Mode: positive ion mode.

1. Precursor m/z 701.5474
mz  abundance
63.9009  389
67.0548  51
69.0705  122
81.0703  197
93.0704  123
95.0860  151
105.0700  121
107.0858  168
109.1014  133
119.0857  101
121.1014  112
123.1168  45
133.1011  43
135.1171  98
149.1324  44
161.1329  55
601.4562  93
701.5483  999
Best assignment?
Small ions: 107.0858 C8H11+, 95.0860 C7H11+, 81.0703 C6H9+. Elutes at 9.8 min.

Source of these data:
Sample origin: Euphorbiaceae
MS platform: Q-Exactive Plus
Study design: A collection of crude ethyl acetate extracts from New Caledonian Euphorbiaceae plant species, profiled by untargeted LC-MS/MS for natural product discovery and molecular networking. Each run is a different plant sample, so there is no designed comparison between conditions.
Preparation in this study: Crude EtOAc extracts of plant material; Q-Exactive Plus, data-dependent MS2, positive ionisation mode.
Material: plant crude extract
Extract: ethyl acetate
Method: Q-Exactive Plus, ddMS2, positive mode
Setting: New Caledonia
Study: New Caledonian Euphorbiaceae part1
Tags: euphorbiaceae, new-caledonia
Repository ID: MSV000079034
